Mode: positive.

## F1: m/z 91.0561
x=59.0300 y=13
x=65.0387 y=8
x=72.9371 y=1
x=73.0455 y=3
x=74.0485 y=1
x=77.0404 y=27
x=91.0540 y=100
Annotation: Losses from the precursor: H2O to 73.0455, CH4O to 59.0300. By mass alone: 65.0387 C5H5+. RT 2.0 min.

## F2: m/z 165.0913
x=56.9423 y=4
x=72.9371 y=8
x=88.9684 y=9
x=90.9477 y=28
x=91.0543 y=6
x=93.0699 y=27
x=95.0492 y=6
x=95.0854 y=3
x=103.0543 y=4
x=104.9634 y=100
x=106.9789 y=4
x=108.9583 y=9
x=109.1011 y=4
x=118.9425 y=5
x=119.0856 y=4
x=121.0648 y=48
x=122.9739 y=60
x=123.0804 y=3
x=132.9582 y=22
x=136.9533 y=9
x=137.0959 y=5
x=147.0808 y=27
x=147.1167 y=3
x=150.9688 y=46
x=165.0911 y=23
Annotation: Tentative composition C10H13O2+. Some main peaks are unassigned, so the spectrum may be mixed. RT 2.0 min.

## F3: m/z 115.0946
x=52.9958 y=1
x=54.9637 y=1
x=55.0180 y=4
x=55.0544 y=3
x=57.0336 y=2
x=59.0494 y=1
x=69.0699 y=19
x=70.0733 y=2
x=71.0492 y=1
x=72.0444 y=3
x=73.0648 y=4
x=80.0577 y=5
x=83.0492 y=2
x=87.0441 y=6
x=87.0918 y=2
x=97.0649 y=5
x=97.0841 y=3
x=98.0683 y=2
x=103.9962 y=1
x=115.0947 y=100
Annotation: Losses from the precursor: H2O to 97.0841, H2O + NH3 to 80.0577. RT 2.1 min.

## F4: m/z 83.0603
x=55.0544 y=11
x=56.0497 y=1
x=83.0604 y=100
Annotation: Ion C4H7N2+, likely [M+H]+ of C4H6N2; structure open. RT 2.2 min.

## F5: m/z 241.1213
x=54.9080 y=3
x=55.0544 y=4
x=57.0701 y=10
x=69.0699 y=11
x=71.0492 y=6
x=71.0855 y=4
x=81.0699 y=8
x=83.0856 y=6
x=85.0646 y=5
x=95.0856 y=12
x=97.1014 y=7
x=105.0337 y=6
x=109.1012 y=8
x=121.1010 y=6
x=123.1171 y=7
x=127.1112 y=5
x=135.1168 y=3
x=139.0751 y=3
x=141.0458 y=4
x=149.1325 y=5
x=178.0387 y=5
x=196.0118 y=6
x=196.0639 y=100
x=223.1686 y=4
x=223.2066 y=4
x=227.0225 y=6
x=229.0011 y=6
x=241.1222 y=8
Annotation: Tentative composition C16H17O2+. A better scan would help confirm this. Some main peaks are unassigned, so the spectrum may be mixed. RT 2.2 min.

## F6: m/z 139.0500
x=55.0180 y=1
x=69.0335 y=3 (C4H5O+)
x=69.0701 y=4
x=81.0701 y=2
x=83.0491 y=4 (C5H7O+)
x=93.0447 y=2 (C5H5N2+)
x=93.0700 y=7
x=95.0605 y=7 (C5H7N2+)
x=95.0855 y=4
x=97.0649 y=8
x=111.0231 y=1
x=111.0805 y=4
x=121.0397 y=39 (C6H5N2O+)
x=121.0647 y=3
x=121.1012 y=5
x=125.0709 y=2
x=139.0503 y=100 (C6H7N2O2+ precursor)
Annotation: Tentatively Urocanic acid, O=C(O)C=Cc1cnc[nH]1 (C6H6N2O2, [M+H]+). RT 2.3 min.
Candidates for C6H6N2O2 [M+H]+, with the chance of each: Urocanic acid, O=C(O)C=Cc1cnc[nH]1 (62%); none of these (38%)

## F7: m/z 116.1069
x=55.0544 y=3 (C4H7+)
x=56.0497 y=42 (C3H6N+)
x=57.0335 y=3
x=58.0653 y=21 (C3H8N+)
x=60.0445 y=9 (C2H6NO+)
x=70.0652 y=17 (C4H8N+)
x=70.0733 y=4
x=71.0492 y=21 (C4H7O+)
x=71.0856 y=4 (C5H11+)
x=72.0808 y=11 (C4H10N+)
x=74.0601 y=10 (C3H8NO+)
x=74.0965 y=22 (C4H12N+)
x=84.0445 y=82
x=88.0758 y=67 (C4H10NO+)
x=88.8977 y=3
x=98.0601 y=10
x=99.0442 y=12
x=116.1070 y=100 (C6H14NO+ precursor)
Annotation: Ion formula C6H14NO+; adduct and structure open. RT 2.3 min.

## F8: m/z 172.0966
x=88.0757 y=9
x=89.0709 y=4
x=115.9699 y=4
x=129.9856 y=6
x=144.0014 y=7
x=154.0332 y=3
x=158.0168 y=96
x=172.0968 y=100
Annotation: Ion formula C8H14NO3+; adduct and structure open. May be an in-source fragment. RT 2.3 min.

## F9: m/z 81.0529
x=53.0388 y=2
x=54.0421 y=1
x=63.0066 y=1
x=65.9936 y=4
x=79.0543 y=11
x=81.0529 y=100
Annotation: Tentative composition C5H6N+. What was isolated is the M+1 isotope of that ion. RT 2.4 min.

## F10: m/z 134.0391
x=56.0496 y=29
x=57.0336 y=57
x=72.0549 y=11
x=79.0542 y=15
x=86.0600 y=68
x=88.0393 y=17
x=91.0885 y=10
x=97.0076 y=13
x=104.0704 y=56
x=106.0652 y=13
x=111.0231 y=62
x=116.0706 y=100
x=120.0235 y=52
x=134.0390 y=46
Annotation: By mass alone: 72.0549 C2H6N3+, 57.0336 C3H5O+, 56.0496 C3H6N+. RT 2.6 min.

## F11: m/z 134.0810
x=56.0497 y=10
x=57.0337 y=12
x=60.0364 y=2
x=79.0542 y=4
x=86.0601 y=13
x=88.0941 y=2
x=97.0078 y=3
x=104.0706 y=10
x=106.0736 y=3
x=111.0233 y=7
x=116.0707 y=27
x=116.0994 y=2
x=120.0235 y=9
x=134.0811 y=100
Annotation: Losses from the precursor: H2O to 116.0707, CH2O to 104.0706. Ranked ion formulas (unconfirmed): C5H12NO3+ (55% of fragment height). Top candidate: [M+H]+ of C5H11NO3. If C5H12NO3+: assigned ions: 116.0707 C5H10NO2+, 104.0706 C4H10NO2+, 86.0601 C4H8NO+, 57.0337 C3H5O+, 56.0497 C3H6N+. RT 2.6 min.

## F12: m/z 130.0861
x=56.0496 y=5 (C3H6N+)
x=57.0699 y=4 (C4H9+)
x=58.0653 y=4 (C3H8N+)
x=66.0795 y=2
x=71.0492 y=4 (C4H7O+)
x=71.0603 y=3
x=84.0443 y=5 (C4H6NO+)
x=84.0806 y=3 (C5H10N+)
x=86.0599 y=4 (C4H8NO+)
x=88.0757 y=9 (C4H10NO+)
x=97.0076 y=20
x=97.0139 y=3
x=98.0601 y=7 (C5H8NO+)
x=102.0914 y=12 (C5H12NO+)
x=104.9480 y=3
x=112.0757 y=5 (C6H10NO+)
x=116.9717 y=5
x=117.9797 y=9
x=120.0238 y=4
x=130.0863 y=100 (C6H12NO2+ precursor)
Annotation: Ion formula C6H12NO2+; adduct and structure open. RT 2.7 min.

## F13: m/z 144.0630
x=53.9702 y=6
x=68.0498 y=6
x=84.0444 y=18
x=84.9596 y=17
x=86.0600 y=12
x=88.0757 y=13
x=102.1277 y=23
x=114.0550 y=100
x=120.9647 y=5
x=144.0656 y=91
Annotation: By mass alone: 88.0757 C4H10NO+. RT 2.7 min.

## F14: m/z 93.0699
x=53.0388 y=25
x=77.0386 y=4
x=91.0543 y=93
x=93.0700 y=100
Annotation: Ion formula C7H9+; adduct and structure open. RT 2.7 min.

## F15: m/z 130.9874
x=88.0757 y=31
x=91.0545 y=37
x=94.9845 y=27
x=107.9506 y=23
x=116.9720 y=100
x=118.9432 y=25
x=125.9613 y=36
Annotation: Reads as inorganic or metal-containing ion. A better scan would help confirm this. RT 2.8 min.

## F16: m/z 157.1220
x=55.0545 y=14 (C4H7+)
x=57.0701 y=6 (C4H9+)
x=58.0653 y=100
x=59.0687 y=51
x=69.0699 y=34 (C5H9+)
x=71.0493 y=7 (C4H7O+)
x=79.0543 y=7 (C6H7+)
x=81.0700 y=11 (C6H9+)
x=83.0493 y=15 (C5H7O+)
x=83.0856 y=13 (C6H11+)
x=84.0525 y=9
x=92.9005 y=5
x=93.0700 y=14 (C7H9+)
x=95.0855 y=11 (C7H11+)
x=97.0648 y=46 (C6H9O+)
x=97.1013 y=34 (C7H13+)
x=111.0804 y=35 (C7H11O+)
x=111.1171 y=17 (C8H15+)
x=114.9710 y=15
x=121.1012 y=9 (C9H13+)
x=128.9864 y=21
x=130.9822 y=6
x=139.0753 y=35
x=139.1118 y=26 (C9H15O+)
x=142.9368 y=6
x=143.0023 y=31
x=155.0022 y=9
x=157.1224 y=22 (C9H17O2+ precursor)
Annotation: Ion C9H17O2+, likely [M+H]+ of C9H16O2; structure open. RT 3.0 min.

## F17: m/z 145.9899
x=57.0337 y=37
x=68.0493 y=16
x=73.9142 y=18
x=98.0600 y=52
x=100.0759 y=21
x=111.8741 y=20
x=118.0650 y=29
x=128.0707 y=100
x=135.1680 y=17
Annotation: Unassigned. RT 3.0 min.

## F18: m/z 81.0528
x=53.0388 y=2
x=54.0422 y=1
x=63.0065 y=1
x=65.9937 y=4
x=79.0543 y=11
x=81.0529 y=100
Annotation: Tentative composition C5H6N+. What was isolated is the M+1 isotope of that ion. RT 3.1 min.

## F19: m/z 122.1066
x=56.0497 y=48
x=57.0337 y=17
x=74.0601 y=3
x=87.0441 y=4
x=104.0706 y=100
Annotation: Unassigned. RT 3.2 min.

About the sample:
Mass spectrometer: Q Exactive HF
Method: LC-HRMS Q Exactive HF, positive mode
Material: river surface water
Setting: river, Luxembourg monitoring
Extract: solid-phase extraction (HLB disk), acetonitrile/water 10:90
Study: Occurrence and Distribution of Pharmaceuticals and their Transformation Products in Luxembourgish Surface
